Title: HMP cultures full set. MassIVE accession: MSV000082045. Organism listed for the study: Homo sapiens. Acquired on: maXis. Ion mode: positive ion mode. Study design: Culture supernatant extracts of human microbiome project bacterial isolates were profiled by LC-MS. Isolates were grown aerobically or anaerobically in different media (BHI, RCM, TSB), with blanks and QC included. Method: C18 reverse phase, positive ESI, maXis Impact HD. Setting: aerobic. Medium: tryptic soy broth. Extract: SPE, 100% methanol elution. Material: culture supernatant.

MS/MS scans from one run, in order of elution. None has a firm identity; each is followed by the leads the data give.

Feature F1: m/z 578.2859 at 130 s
120.042 (51) | 130.082 (19) | 148.039 (33) C8H6NO2+ | 185.089 (14) | 229.154 (100) C11H21N2O3+ | 230.155 (11) | 312.190 (13) C15H26N3O4+ | 332.128 (25) C13H22N3O5S+ | 350.139 (82) C13H24N3O6S+ | 376.191 (42) | 377.195 (14) | 514.288 (14) | 575.285 (26) | 578.284 (49)
Ion C24H44N5O9S+, likely [M+H]+ of C24H43N5O9S; structure open.

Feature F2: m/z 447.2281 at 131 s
86.089 (65) | 104.047 (21) | 129.096 (10) | 181.090 (11) C7H17O3S+ | 183.146 (41) | 201.103 (16) | 211.143 (28) C11H19N2O2+ | 219.133 (21) C9H19N2O4+ | 229.098 (32) | 229.153 (10) C11H21N2O3+ | 316.188 (59) | 342.186 (56) C16H28N3O3S+ | 378.204 (12) C16H32N3O5S+ (C3H3NO lost) | 447.227 (100) C19H35N4O6S+ (precursor)
Ion formula probably C19H35N4O6S+.

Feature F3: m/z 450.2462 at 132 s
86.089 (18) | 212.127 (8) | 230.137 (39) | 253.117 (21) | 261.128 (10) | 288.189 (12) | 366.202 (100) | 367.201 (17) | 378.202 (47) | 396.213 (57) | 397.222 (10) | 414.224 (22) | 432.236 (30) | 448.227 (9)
Neutral losses: H2O to 432.236, 2 H2O to 414.224, 3 H2O to 396.213.

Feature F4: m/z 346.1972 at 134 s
86.089 (100) | 104.046 (9) | 118.080 (9) | 141.099 (10) | 169.092 (8) | 187.106 (52) C8H15N2O3+ | 201.121 (85) C9H17N2O3+ | 202.121 (12) C13H16NO+ | 214.117 (9) C9H16N3O3+ | 215.101 (8) C9H15N2O4+ | 229.118 (42) C10H17N2O4+ | 230.120 (9) | 233.113 (33) C9H17N2O5+ | 246.137 (8)
Ion formula probably C15H28N3O6+. This scan alone may not settle the call.
Candidates for C15H27N3O6 [M+H]+, with the chance of each: Val-Asp-Leu, CC(C)CC(NC(=O)C(CC(=O)O)NC(=O)C(N)C(C)C)C(=O)O: 0.10; Val-Asp-Ile, CCC(C)C(NC(=O)C(CC(=O)O)NC(=O)C(N)C(C)C)C(=O)O: 0.07; Leu-Asp-Val, CC(C)CC(N)C(=O)NC(CC(=O)O)C(=O)NC(C(=O)O)C(C)C: 0.07; none of these: 0.76

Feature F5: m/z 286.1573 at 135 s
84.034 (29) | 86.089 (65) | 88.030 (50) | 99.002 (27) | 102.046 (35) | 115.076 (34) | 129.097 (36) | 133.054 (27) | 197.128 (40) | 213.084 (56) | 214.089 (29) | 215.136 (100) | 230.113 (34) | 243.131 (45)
By mass alone: 115.076 C6H11O2+.

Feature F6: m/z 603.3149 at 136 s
86.089 (5) | 130.045 (6) | 136.070 (16) C3H10N3O3+ | 147.071 (22) | 169.132 (11) | 197.126 (10) C8H15N5O+• | 233.126 (5) | 244.129 (64) C10H18N3O4+ | 245.130 (8) | 261.123 (5) C14H17N2O3+ | 332.152 (4) | 407.191 (9) C19H27N4O6+ | 504.247 (10) | 603.315 (100) C29H43N6O8+ (precursor)
Likely CC(C)C(N)C(=O)N1CCCC1C(=O)NC(Cc1ccc(O)cc1)C(=O)N1CCCC1C(=O)NC(CCC(N)=O)C(=O)O or a close isomer (C29H42N6O8, [M+H]+). Likely class: Polypeptides.
Candidates for C29H42N6O8 [M+H]+, with the chance of each: CC(C)C(N)C(=O)N1CCCC1C(=O)NC(Cc1ccc(O)cc1)C(=O)N1CCCC1C(=O)NC(CCC(N)=O)C(=O)O: 0.75; none of these: 0.25

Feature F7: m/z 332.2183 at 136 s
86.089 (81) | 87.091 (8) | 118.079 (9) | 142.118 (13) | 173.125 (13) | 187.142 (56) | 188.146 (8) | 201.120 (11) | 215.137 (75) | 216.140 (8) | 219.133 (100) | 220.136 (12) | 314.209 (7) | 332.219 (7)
The ion is C15H30N3O5+. This scan alone may not settle the call.

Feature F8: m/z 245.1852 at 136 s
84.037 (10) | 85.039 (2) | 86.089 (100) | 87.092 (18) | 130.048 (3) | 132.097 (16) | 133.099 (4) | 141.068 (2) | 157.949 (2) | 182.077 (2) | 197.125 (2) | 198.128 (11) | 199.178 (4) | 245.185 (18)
The ion is C12H25N2O3+. This scan alone may not settle the call. Much of the strong signal is not assigned to this ion.

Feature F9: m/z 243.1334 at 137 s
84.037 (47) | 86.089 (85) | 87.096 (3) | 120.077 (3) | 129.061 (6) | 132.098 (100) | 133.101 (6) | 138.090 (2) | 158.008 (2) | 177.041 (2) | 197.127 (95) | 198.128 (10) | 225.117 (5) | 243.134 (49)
Ion formula probably C11H19N2O4+. Much of the strong signal is not assigned to this ion.

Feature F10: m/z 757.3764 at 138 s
86.090 (4) | 157.094 (25) | 185.092 (14) C8H13N2O3+ | 195.110 (4) | 199.106 (7) C9H15N2O3+ | 227.101 (14) | 282.147 (4) | 324.157 (14) | 340.188 (5) | 409.244 (6) | 411.191 (5) | 524.274 (11) | 573.294 (5) | 757.375 (100) C32H53N8O13+ (precursor)
Ion C32H53N8O13+, likely [M+H]+ of C32H52N8O13; structure open.

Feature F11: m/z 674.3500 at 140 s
130.044 (7) | 136.070 (4) C3H10N3O3+ | 143.112 (5) | 147.071 (21) | 227.100 (4) | 233.126 (14) | 244.127 (100) | 245.131 (11) | 261.121 (8) | 268.164 (4) C13H22N3O3+ | 431.226 (5) | 504.245 (71) | 505.248 (19) | 674.350 (22) C32H48N7O9+ (precursor)
[M+H]+ of C32H47N7O9; a weak lead is CC(N)C(=O)NC(C(=O)N1CCCC1C(=O)NC(Cc1ccc(O)cc1)C(=O)N1CCCC1C(=O)NC(CCC(N)=O)C(=O)O)C(C)C or something close to it.
Candidates for C32H47N7O9 [M+H]+, with the chance of each: CC(N)C(=O)NC(C(=O)N1CCCC1C(=O)NC(Cc1ccc(O)cc1)C(=O)N1CCCC1C(=O)NC(CCC(N)=O)C(=O)O)C(C)C: 0.51; none of these: 0.49

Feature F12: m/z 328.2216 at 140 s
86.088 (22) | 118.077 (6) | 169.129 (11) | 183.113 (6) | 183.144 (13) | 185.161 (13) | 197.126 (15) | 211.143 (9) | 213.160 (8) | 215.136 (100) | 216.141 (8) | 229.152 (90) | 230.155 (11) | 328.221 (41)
The ion is C16H30N3O4+. This scan alone may not settle the call. Much of the strong signal is not assigned to this ion.

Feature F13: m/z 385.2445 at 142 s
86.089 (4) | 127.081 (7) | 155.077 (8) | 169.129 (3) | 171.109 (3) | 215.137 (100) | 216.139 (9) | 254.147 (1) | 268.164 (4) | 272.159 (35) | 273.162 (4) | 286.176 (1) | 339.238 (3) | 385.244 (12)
The ion is C18H33N4O5+. This scan alone may not settle the call.

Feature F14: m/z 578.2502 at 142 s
86.089 (19) | 102.048 (21) | 127.081 (100) | 132.096 (26) | 175.087 (65) C10H11N2O+ | 203.083 (68) | 245.077 (22) C9H13N2O6+ | 247.126 (17) | 332.129 (46) | 358.159 (22) C15H24N3O7+ | 376.170 (43) C15H26N3O8+ | 447.154 (51) | 575.283 (18) | 578.249 (22) C23H40N5O10S+ (precursor)
Ion C23H40N5O10S+, likely [M+H]+ of C23H39N5O10S; structure open.

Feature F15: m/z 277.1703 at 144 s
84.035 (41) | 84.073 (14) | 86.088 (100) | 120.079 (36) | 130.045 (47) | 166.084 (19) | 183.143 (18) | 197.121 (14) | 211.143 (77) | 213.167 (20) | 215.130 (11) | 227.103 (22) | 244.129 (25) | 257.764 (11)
Ion formula probably C19H21N2+. This scan alone may not settle the call. Much of the strong signal is not assigned to this ion.

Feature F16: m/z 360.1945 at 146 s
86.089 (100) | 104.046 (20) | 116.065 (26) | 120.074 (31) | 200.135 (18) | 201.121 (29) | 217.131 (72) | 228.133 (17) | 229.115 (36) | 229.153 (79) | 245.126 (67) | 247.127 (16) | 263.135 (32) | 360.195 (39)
Ion formula probably C19H26N3O4+. This scan alone may not settle the call.

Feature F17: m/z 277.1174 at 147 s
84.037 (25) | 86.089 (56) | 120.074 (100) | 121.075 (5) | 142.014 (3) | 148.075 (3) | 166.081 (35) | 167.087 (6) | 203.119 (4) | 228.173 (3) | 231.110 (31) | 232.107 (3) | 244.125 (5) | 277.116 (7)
The ion is C14H17N2O4+. This scan alone may not settle the call. Much of the strong signal is not assigned to this ion.

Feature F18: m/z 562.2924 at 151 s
104.046 (12) | 130.082 (9) | 141.062 (4) | 157.093 (2) | 175.105 (7) | 185.089 (12) C6H11N5O2+• | 203.101 (7) | 229.153 (100) C11H21N2O3+ | 230.157 (9) | 316.132 (7) C13H22N3O4S+ | 334.143 (2) | 360.195 (15) C16H30N3O4S+ | 361.199 (2) | 562.293 (4) C24H44N5O8S+ (precursor)
Ion C24H44N5O8S+, likely [M+H]+ of C24H43N5O8S; structure open.

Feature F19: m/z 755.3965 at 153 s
86.088 (27) | 115.081 (12) | 167.079 (15) | 212.101 (38) | 226.119 (21) C10H16N3O3+ | 229.153 (57) C11H21N2O3+ | 230.113 (10) | 355.161 (16) | 440.252 (100) | 441.253 (28) | 472.242 (37) | 527.248 (29) | 636.301 (20) | 755.394 (50) C33H55N8O12+ (precursor)
Ion C33H55N8O12+, likely [M+H]+ of C33H54N8O12; structure open.

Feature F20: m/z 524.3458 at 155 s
86.089 (33) | 116.066 (45) | 120.075 (26) | 136.070 (16) | 169.127 (32) | 197.126 (92) C8H15N5O+• | 213.160 (17) C11H21N2O2+ | 215.136 (34) | 263.135 (39) C9H19N4O5+ | 310.216 (25) | 312.190 (100) C15H26N3O4+ | 313.184 (12) C14H25N4O4+ | 408.191 (12) | 409.285 (17)
Ion C26H46N5O6+, likely [M+H]+ of C26H45N5O6; structure open. This scan alone may not settle the call.

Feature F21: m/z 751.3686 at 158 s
136.071 (21) C3H10N3O3+ | 166.085 (6) C9H12NO2+ | 169.130 (18) | 197.126 (13) C8H15N5O+• | 209.090 (4) | 233.126 (12) | 261.120 (17) | 262.128 (4) | 263.138 (15) C14H19N2O3+ | 326.170 (9) C15H24N3O5+ | 342.185 (3) | 392.186 (5) | 489.240 (20) | 751.368 (100) C38H51N6O10+ (precursor)
Likely CC(C)C(NC(=O)C1CCCN1C(=O)C(N)Cc1ccc(O)cc1)C(=O)NC(CCC(=O)O)C(=O)N1CCCC1C(=O)NC(Cc1ccccc1)C(=O)O or a close isomer (C38H50N6O10, [M+H]+).
Candidates for C38H50N6O10 [M+H]+, with the chance of each: CC(C)C(NC(=O)C1CCCN1C(=O)C(N)Cc1ccc(O)cc1)C(=O)NC(CCC(=O)O)C(=O)N1CCCC1C(=O)NC(Cc1ccccc1)C(=O)O: 0.77; none of these: 0.23

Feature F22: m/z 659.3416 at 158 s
86.088 (15) | 141.098 (36) | 169.099 (19) | 199.103 (17) C4H15N4O5+ | 227.103 (17) | 229.114 (28) C5H17N4O6+ | 229.152 (22) | 245.112 (52) | 344.185 (22) | 415.232 (21) | 489.238 (21) C29H33N2O5+ | 556.269 (14) | 657.326 (49) | 659.341 (100) C32H47N6O9+ (precursor)
Ion C32H47N6O9+, likely [M+H]+ of C32H46N6O9; structure open. Likely class: Carboxylic acids and derivatives. This scan alone may not settle the call.
Candidates for C32H46N6O9 [M+H]+, with the chance of each: CC(N)C(=O)N1CCCC1C(=O)NC(Cc1ccccc1)C(=O)N1CCCC1C(=O)NC(CCC(=O)O)C(=O)NC(C(=O)O)C(C)C (in silico): 0.21; none of these: 0.79

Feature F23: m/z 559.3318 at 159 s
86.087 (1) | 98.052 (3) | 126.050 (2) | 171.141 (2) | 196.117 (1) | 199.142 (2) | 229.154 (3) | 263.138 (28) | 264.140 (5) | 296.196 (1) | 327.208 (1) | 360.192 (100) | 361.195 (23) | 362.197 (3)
[M+H]+ of C29H43N5O6; a weak lead is CC(C)C(N)C(=O)NC(C(=O)N1CCCC1C(=O)N1CCCC1C(=O)NC(Cc1ccccc1)C(=O)O)C(C)C or something close to it. Likely class: Polypeptides. The selected precursor is its M+1 isotope peak.

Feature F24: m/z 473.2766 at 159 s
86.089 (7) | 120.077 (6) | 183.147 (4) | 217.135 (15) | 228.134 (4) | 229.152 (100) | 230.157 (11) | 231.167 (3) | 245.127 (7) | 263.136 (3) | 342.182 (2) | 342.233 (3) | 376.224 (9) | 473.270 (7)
The ion is C25H37N4O5+. This scan alone may not settle the call. Much of the strong signal is not assigned to this ion.

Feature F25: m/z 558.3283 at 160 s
86.088 (8) | 197.120 (6) | 199.143 (5) C10H19N2O2+ | 215.138 (6) C10H19N2O3+ | 229.152 (25) | 230.118 (5) C14H16NO2+ | 230.160 (6) C9H20N5O2+ | 263.136 (16) | 264.142 (6) | 300.190 (7) C14H26N3O4+ | 327.210 (11) | 329.106 (9) | 360.192 (100) C19H26N3O4+ | 361.193 (14)
Ion formula probably C29H44N5O6+.

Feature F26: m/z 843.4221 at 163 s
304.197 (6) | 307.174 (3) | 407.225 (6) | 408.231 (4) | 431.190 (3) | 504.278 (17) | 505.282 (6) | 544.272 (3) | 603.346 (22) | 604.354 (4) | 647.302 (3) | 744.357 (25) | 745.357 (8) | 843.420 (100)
Ion formula probably C38H60N8NaO12+.

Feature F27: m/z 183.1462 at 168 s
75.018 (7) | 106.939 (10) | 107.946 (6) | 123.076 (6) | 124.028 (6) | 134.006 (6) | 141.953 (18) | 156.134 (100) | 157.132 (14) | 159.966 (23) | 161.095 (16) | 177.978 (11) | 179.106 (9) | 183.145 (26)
Neutral losses: HCN to 156.134.

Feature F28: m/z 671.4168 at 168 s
98.051 (6) | 120.074 (6) | 217.133 (19) C13H17N2O+ | 245.122 (11) | 246.126 (5) | 246.148 (6) C15H20NO2+ | 279.182 (15) | 360.193 (7) | 376.228 (8) C25H30NO2+ | 473.279 (100) | 474.283 (16) | 475.279 (6) C26H39N2O6+ | 615.708 (6) | 671.410 (5) C35H55N6O7+ (precursor)
Ion formula probably C35H55N6O7+. This scan alone may not settle the call.
Candidates for C35H54N6O7 [M+H]+, with the chance of each: CC(C)CC(NC(=O)C(Cc1ccccc1)NC(=O)C1CCCN1C(=O)C1CCCN1C(=O)C(NC(=O)C(N)C(C)C)C(C)C)C(=O)O: 0.31; CCC(C)C(NC(=O)C(Cc1ccccc1)NC(=O)C1CCCN1C(=O)C1CCCN1C(=O)C(NC(=O)C(N)C(C)C)C(C)C)C(=O)O (in silico): 0.03; none of these: 0.66

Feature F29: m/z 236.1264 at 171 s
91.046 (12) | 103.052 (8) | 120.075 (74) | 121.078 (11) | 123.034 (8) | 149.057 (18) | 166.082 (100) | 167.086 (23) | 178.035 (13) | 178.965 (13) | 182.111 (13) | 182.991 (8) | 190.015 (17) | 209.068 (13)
Ion formula probably C13H18NO3+. This scan alone may not settle the call. Much of the strong signal is not assigned to this ion.
